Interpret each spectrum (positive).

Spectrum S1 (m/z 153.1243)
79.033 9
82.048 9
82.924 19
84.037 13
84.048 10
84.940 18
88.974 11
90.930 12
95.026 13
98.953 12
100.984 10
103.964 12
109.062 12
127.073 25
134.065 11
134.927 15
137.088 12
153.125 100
Not annotated. Elutes at 2.3 min.

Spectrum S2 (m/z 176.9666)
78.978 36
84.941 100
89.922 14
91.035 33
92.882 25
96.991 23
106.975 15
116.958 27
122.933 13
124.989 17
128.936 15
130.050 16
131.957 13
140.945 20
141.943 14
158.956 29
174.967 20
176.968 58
Likely inorganic or metal-containing ion. (p = 0.65). Elutes at 1.5 min.

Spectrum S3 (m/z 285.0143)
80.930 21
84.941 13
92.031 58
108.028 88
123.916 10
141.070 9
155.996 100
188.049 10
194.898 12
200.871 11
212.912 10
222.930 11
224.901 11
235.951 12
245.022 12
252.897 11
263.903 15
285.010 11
No annotation. Elutes at 2.9 min.

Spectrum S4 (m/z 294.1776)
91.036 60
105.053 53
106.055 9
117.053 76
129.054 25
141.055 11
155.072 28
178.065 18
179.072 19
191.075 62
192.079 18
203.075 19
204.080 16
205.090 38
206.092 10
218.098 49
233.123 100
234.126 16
By mass alone: 141.055 C7H9O3+. Elutes at 3.7 min.

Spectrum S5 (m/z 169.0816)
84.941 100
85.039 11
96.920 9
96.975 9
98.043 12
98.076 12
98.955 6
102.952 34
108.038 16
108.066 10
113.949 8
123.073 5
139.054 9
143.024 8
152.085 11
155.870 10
By mass alone: 108.066 C3H10NO3+. Elutes at 3.1 min.

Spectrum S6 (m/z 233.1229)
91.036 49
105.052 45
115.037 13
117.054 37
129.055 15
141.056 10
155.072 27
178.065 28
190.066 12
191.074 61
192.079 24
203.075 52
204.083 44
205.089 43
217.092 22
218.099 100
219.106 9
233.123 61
By mass alone: 129.055 C6H9O3+. Elutes at 3.7 min.

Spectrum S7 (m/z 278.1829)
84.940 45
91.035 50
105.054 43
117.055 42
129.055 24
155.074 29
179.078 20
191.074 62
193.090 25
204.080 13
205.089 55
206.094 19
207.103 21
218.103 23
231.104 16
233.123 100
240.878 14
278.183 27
No annotation. Elutes at 3.6 min.

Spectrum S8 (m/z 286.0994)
113.047 3
185.097 4
188.905 3
212.098 18
268.088 100 C17H15ClN+ (H2O lost)
269.093 20
286.096 5 C17H17ClNO+ (precursor)
Best ion formula, uncertain: C17H17ClNO+. (p = 0.60). Elutes at 4.6 min.

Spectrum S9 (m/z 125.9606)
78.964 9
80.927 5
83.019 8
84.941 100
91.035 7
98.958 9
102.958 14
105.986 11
Likely inorganic or metal-containing ion. (p = 0.65). Elutes at 1.8 min.

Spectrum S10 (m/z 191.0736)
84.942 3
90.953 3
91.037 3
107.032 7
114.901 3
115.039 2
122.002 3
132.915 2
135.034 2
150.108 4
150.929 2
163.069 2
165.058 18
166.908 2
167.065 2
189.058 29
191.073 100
Formula candidates: C8H15O3S+ (33% of fragment height). By mass alone: 115.039 C5H7O3+. Elutes at 3.6 min.

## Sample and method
Acquired on: maXis
Sample metadata: method: polar C18 reverse phase, positive ESI, maXis Q-ToF; run type: pooled QC
Project: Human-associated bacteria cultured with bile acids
